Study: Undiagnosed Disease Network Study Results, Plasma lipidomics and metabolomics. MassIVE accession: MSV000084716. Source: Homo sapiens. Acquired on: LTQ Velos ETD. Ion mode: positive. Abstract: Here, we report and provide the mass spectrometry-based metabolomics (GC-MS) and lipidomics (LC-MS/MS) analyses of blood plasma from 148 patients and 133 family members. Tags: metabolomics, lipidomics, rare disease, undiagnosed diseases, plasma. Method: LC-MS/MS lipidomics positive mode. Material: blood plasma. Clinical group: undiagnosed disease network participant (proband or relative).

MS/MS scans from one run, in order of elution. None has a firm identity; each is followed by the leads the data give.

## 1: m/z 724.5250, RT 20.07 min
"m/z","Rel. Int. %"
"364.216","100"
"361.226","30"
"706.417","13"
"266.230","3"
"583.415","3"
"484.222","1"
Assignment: Best ion formula, uncertain: C41H75NO7P+. Class: Glycerophospholipids. This scan alone may not settle the call. Estimated probability 0.82.
Annotated peaks: 361.226 = C21H31NO4+• | 364.216 = C21H33O3P+•

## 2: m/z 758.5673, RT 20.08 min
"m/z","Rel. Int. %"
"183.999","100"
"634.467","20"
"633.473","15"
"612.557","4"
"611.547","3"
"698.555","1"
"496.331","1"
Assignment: Best ion formula, uncertain: C42H81NO8P+. This scan alone may not settle the call.

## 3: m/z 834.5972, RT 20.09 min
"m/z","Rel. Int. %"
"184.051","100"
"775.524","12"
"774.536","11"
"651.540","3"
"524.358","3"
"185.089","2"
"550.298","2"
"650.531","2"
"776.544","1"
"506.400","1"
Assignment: Best ion formula, uncertain: C48H85NO8P+. This scan alone may not settle the call. Estimated probability 0.74.
Annotated peaks: 184.051 = C12H8O2+• | 775.524 = C45H76O8P+

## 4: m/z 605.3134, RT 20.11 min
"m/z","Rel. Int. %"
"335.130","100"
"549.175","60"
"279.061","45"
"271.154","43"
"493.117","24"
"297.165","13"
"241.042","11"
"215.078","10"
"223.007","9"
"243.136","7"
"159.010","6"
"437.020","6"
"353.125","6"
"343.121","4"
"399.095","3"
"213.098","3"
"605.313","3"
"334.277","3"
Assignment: The ion is C33H51O6P2+. This scan alone may not settle the call.

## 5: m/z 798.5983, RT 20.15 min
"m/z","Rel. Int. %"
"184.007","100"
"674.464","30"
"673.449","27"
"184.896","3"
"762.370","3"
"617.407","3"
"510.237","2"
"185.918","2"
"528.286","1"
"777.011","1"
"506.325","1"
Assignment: The ion is C45H85NO8P+. This scan alone may not settle the call. Estimated probability 0.96.

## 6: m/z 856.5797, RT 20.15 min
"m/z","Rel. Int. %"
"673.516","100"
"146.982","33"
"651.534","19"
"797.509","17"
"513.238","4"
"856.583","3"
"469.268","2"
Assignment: Tentatively the lipid PC 40:6 (C48H84NO8P, [M+Na]+). Estimated probability 0.61.
Annotated peaks: 146.982 = C2H5NaO4P+ | 651.534 = C43H71O4+ | 797.509 = C45H75NaO8P+ | 856.583 = C48H84NNaO8P+ (precursor)

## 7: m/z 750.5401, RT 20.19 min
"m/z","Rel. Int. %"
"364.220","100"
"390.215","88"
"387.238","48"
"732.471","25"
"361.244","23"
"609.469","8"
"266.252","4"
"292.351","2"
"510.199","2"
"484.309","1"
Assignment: Best ion formula, uncertain: C43H77NO7P+. This scan alone may not settle the call.

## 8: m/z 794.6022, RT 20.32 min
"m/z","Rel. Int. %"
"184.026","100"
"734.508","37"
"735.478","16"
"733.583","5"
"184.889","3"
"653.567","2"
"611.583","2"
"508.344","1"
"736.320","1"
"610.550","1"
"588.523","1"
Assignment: The ion is C46H85NO7P+. This scan alone may not settle the call.

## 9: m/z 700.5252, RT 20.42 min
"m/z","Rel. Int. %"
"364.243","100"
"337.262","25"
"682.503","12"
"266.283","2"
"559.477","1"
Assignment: Best ion formula, uncertain: C39H75NO7P+. This scan alone may not settle the call.

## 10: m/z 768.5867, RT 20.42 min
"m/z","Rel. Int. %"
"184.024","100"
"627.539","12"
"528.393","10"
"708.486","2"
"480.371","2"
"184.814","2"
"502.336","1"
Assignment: Best ion formula, uncertain: C44H83NO7P+. This scan alone may not settle the call.

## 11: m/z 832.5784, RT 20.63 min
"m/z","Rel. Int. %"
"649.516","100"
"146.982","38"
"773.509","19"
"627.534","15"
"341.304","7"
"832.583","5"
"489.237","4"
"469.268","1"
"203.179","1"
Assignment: Tentatively the lipid PC 38:4 (C46H84NO8P, [M+Na]+). Estimated probability 0.50.
Annotated peaks: 146.982 = C2H5NaO4P+ | 341.304 = C21H41O3+ | 489.237 = C25H39NaO6P+ | 627.534 = C41H71O4+ | 773.509 = C43H75NaO8P+ | 832.583 = C46H84NNaO8P+ (precursor)

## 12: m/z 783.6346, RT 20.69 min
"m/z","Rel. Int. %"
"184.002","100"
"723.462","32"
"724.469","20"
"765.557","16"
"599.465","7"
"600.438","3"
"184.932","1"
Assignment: The ion is C45H88N2O6P+. This scan alone may not settle the call.

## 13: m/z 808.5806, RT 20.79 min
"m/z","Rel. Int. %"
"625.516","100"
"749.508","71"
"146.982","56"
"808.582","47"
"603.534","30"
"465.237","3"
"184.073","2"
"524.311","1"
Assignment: Best ion formula, uncertain: C44H84NNaO8P+. Estimated probability 0.64.
Annotated peaks: 146.982 = C2H5NaO4P+ | 603.534 = C39H71O4+ | 749.508 = C41H75NaO8P+ | 808.582 = C44H84NNaO8P+ (precursor)

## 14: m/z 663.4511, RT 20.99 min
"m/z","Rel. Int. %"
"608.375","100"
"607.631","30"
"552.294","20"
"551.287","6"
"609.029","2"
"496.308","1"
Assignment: The ion is C42H64O4P+. This scan alone may not settle the call. Much of the strong signal is not assigned to this ion.

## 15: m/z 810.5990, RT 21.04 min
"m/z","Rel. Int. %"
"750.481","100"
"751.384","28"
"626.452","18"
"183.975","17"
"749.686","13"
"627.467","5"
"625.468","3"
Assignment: The ion is C46H85NO8P+. This scan alone may not settle the call. Much of the strong signal is not assigned to this ion.

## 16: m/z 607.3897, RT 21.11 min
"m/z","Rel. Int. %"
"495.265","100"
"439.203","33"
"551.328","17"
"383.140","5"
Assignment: Ion C38H56O4P+, likely [M+H]+ of C38H55O4P; structure open. Estimated probability 0.88.
Annotated peaks: 383.140 = C22H24O4P+ | 439.203 = C26H32O4P+ | 495.265 = C30H40O4P+ | 551.328 = C34H48O4P+
Possible structures for C38H55O4P [M+H]+ (probability): 16% CC(C)(C)c1ccc(OP(=O)(Oc2ccc(C(C)(C)C)cc2C(C)(C)C)Oc2ccc(C(C)(C)C)cc2C(C)(C)C)cc1 (in silico) | 4% (2-tert-butylphenyl) bis(2,4-ditert-butylphenyl) phosphate, CC(C)(C)c1ccc(OP(=O)(Oc2ccccc2C(C)(C)C)Oc2ccc(C(C)(C)C)cc2C(C)(C)C)c(C(C)(C)C)c1 | 80% something else

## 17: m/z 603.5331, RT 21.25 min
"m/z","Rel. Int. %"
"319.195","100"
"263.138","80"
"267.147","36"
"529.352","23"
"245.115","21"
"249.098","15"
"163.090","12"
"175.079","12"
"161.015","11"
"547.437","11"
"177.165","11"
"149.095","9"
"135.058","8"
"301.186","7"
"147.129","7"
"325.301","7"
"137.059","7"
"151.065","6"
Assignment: Best ion formula, uncertain: C39H71O4+. This scan alone may not settle the call. Much of the strong signal is not assigned to this ion.

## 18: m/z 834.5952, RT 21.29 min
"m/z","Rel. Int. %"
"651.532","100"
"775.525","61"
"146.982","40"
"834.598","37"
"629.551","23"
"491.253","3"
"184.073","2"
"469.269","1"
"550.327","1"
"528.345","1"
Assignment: Best ion formula, uncertain: C46H86NNaO8P+. Class: Glycerophospholipids. Estimated probability 0.59.
Annotated peaks: 146.982 = C2H5NaO4P+ | 629.551 = C41H73O4+ | 775.525 = C43H77NaO8P+ | 834.598 = C46H86NNaO8P+ (precursor)

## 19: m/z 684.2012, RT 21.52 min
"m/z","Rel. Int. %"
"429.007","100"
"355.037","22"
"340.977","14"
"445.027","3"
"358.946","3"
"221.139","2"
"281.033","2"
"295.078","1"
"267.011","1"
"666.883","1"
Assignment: Likely siloxane background ion. This scan alone may not settle the call. Estimated probability 0.93.

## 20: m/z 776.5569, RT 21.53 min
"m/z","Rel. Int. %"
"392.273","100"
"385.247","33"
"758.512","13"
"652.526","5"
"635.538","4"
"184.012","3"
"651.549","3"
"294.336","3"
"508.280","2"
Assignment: Best ion formula, uncertain: C45H79NO7P+. This scan alone may not settle the call.

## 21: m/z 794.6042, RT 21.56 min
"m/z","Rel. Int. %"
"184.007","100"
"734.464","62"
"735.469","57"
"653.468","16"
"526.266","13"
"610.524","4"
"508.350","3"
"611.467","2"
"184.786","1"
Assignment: Tentatively the lipid PC 38:3 (C46H86NO8P, [M+H-H2O]+). Much of the strong signal is not assigned to this ion.

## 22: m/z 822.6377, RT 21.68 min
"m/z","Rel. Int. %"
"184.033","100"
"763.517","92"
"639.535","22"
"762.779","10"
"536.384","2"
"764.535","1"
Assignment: Best ion formula, uncertain: C48H89NO7P+. This scan alone may not settle the call. Much of the strong signal is not assigned to this ion.

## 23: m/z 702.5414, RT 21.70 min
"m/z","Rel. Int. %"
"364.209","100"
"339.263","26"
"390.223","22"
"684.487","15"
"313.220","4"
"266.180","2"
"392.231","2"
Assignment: The ion is C39H77NO7P+. This scan alone may not settle the call.

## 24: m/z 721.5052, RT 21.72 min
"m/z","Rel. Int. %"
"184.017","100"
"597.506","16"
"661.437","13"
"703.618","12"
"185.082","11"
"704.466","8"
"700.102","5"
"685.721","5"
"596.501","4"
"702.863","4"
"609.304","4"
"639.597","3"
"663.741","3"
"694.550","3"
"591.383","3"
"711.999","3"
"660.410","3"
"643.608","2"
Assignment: Best ion formula, uncertain: C38H73O12+. This scan alone may not settle the call.

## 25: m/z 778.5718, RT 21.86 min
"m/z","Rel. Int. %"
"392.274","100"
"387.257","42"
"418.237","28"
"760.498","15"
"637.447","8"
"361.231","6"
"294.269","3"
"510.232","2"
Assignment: Best ion formula, uncertain: C45H81NO7P+.
